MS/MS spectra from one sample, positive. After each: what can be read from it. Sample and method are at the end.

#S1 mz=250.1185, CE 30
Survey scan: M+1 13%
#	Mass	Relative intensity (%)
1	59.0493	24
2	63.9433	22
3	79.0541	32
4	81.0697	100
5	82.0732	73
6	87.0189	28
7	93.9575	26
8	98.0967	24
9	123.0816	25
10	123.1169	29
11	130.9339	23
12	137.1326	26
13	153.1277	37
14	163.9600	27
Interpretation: Best ion formula, uncertain: C12H16N3O3+. tR 1.1 min.

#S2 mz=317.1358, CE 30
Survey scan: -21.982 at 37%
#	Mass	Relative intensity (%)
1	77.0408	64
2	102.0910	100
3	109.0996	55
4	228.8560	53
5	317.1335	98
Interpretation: The ion is C16H22NaO5+. Another ion of the same compound would help confirm this. tR 1.1 min.

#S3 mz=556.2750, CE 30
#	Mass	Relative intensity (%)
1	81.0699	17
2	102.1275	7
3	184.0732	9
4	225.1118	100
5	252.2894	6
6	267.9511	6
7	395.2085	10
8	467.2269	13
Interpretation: Ion C27H42NO11+, likely [M+NH4]+ of C27H38O11; structure open. Class: Carboxylic acids and derivatives. (p = 0.83). tR 1.1 min.
Fragment ions: 467.2269 C24H35O9+ loss of C3H7NO2 | 225.1118 C12H17O4+ | 81.0699 C6H9+
Chance of each structure for C27H38O11 [M+NH4]+: C=CC(=O)OCC(CC)(COCCC(=O)OCC(CC)(COC(=O)C=C)COC(=O)C=C)COC(=O)C=C 0.46 | C=CC(=O)OCCC(=O)OCC(CC)(COCC(CC)(COC(=O)C=C)COC(=O)C=C)COC(=O)C=C (in silico) 0.04 | not listed 0.50

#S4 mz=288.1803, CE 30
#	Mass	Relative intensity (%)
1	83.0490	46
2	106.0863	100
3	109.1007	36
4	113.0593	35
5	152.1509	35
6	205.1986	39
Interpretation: Best ion formula, uncertain: C14H26NO5+. This scan alone may not settle the call. (p = 0.72). tR 1.1 min.
Fragment ions: 113.0593 C6H9O2+ | 109.1007 C8H13+ | 106.0863 C4H12NO2+ | 83.0490 C5H7O+

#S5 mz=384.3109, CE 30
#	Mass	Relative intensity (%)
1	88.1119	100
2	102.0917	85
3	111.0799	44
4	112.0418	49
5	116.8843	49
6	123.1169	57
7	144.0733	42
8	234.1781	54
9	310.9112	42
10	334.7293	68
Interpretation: Best ion formula, uncertain: C22H42NO4+. tR 1.2 min.

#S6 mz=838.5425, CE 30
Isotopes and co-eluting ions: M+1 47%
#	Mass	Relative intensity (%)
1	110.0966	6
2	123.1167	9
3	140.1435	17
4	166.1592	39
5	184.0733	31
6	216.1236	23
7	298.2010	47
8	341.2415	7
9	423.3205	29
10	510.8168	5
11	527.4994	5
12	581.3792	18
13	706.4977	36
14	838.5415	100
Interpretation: Losses from the precursor: C5H8O4 to 706.4977. Low-mass fragments fit 166.1592 C11H20N+, 140.1435 C9H18N+, 123.1167 C9H15+, 110.0966 C7H12N+. No confident formula. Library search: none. tR 1.2 min.

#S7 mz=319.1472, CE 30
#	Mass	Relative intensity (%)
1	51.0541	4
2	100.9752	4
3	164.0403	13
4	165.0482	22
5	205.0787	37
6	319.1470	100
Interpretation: Ion C17H23N2O2S+, likely [M+H]+ of C17H22N2O2S; structure open. (p = 0.79). tR 1.2 min.
Fragment ions: 319.1470 C17H23N2O2S+ (precursor) | 205.0787 C11H13N2S+ | 165.0482 C8H9N2S+ | 164.0403 C8H8N2S+•

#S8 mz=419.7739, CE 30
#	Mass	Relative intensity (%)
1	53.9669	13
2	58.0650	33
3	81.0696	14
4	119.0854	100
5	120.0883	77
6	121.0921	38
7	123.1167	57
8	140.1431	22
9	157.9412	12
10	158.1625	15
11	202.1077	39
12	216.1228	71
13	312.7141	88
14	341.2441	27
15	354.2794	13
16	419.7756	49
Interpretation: Reads as multiply charged ion. Another ion of the same compound would help confirm this. (p = 0.90) The spectrum may be mixed. tR 1.2 min.

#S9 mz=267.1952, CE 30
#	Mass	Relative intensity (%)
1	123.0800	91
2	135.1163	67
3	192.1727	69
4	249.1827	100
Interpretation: Best ion formula, uncertain: C16H27O3+. This scan alone may not settle the call. tR 1.2 min.

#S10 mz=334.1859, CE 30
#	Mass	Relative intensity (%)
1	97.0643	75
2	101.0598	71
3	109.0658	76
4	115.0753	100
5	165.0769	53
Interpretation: Best ion formula, uncertain: C15H28NO7+. This scan alone may not settle the call. (p = 0.74). tR 1.2 min.
Fragment ions: 115.0753 C6H11O2+ | 101.0598 C5H9O2+ | 97.0643 C6H9O+

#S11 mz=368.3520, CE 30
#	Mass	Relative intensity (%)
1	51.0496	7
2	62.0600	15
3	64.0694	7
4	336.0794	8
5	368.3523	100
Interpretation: Best ion formula, uncertain: C23H46NO2+. This scan alone may not settle the call. tR 1.2 min.

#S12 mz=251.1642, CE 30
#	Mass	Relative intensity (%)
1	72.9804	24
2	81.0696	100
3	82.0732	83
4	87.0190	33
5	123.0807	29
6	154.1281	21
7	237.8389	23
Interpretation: The ion is C15H23O3+. The spectrum may be mixed. tR 1.2 min.

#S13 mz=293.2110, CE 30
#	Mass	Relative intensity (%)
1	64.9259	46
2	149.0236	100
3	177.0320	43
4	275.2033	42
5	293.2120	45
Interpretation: Best ion formula, uncertain: C18H29O3+. This scan alone may not settle the call. tR 1.2 min.

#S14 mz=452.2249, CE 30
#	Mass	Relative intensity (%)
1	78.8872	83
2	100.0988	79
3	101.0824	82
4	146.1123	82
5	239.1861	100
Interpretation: Best ion formula, uncertain: C21H35NNaO8+. This scan alone may not settle the call. Some main peaks are unassigned, so the spectrum may be mixed. tR 1.2 min.

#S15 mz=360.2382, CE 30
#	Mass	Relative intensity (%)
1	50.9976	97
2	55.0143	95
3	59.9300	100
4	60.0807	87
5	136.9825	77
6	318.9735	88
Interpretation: Best ion formula, uncertain: C18H34NO6+. This scan alone may not settle the call. Some main peaks are unassigned, so the spectrum may be mixed. tR 1.2 min.

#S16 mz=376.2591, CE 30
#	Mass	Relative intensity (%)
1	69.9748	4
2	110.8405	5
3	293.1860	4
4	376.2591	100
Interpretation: Best ion formula, uncertain: C21H34N3O3+. Another ion of the same compound would help confirm this. tR 1.2 min.

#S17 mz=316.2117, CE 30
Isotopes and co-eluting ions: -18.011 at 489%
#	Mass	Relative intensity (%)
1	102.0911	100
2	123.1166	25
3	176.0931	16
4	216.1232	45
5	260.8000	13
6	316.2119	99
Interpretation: Tentatively COC(=O)CCC(=O)OCCN1C(C)(C)CC(O)CC1(C)C (C16H29NO5, [M+H]+). (p = 0.52). tR 1.2 min.
Fragment ions: 316.2119 C16H30NO5+ (precursor) | 216.1232 C10H18NO4+ | 123.1166 C9H15+ | 102.0911 C5H12NO+
Chance of each structure for C16H29NO5 [M+H]+: COC(=O)CCC(=O)OCCN1C(C)(C)CC(O)CC1(C)C 0.52 | C=C(CC(=O)OC)OOCCN1C(C)(C)CC(O)CC1(C)C 0.11 | not listed 0.37

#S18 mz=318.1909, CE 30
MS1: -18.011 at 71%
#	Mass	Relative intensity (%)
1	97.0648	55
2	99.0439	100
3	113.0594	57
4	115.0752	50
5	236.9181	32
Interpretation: Best ion formula, uncertain: C15H28NO6+. (p = 0.82). tR 1.2 min.
Fragment ions: 115.0752 C6H11O2+ | 113.0594 C6H9O2+ | 99.0439 C5H7O2+ | 97.0648 C6H9O+

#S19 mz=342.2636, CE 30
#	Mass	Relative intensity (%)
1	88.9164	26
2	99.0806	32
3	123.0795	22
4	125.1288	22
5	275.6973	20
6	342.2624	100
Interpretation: Best ion formula, uncertain: C19H36NO4+. This scan alone may not settle the call. tR 1.2 min.

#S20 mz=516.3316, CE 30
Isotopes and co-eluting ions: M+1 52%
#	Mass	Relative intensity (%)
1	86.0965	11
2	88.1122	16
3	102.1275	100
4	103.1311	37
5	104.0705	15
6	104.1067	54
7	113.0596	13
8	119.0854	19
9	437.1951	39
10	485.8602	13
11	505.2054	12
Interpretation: Low-mass fragments fit 119.0854 C9H11+, 113.0596 C6H9O2+, 104.1067 C5H14NO+, 104.0705 C4H10NO2+, 102.1275 C6H16N+, 88.1122 C5H14N+, 86.0965 C5H12N+. Often a marker: 104.1067 (choline); isomers are possible. No confident formula. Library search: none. tR 1.2 min.

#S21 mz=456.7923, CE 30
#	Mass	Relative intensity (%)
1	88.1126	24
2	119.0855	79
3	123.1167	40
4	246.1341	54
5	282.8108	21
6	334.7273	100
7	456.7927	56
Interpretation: Low-mass fragments fit 123.1167 C9H15+, 119.0855 C9H11+. No confident formula. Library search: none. tR 1.2 min.

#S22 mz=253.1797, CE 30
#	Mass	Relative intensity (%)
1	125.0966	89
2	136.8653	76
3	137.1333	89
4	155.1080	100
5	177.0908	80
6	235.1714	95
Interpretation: The ion is C15H25O3+. This scan alone may not settle the call. tR 1.2 min.

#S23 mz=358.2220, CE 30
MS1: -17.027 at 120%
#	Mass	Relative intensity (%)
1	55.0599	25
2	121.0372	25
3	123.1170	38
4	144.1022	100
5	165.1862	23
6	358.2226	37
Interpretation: Best ion formula, uncertain: C18H32NO6+. This scan alone may not settle the call. (p = 0.87). tR 1.2 min.
Fragment ions: 358.2226 C18H32NO6+ (precursor) | 144.1022 C7H14NO2+ | 123.1170 C9H15+

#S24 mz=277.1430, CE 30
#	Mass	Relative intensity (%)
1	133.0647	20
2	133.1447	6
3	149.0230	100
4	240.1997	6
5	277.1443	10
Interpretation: The ion is C16H21O4+. This scan alone may not settle the call. (p = 0.93) The spectrum may be mixed. tR 1.2 min.
Fragment ions: 277.1443 C16H21O4+ (precursor) | 149.0230 C8H5O3+ | 133.0647 C9H9O+

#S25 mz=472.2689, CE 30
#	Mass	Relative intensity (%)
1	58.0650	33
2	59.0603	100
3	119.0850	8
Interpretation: Low-mass fragments fit 119.0850 C9H11+, 59.0603 C2H7N2+, 58.0650 C3H8N+. No confident formula. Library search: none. tR 1.2 min.

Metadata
Organism: Caenorhabditis elegans
Acquired on: Thermo Orbitrap ID-X Tribrid
Genotype: osm-8(dr170) mutant
Method: positive mode lipidomics, C18
Material: whole worms (day 1 adults)
Time: day 1 adult
Medium: NGM plates with OP50, 51 mM NaCl
This injection: sample source: C.Elegans tissue
Study: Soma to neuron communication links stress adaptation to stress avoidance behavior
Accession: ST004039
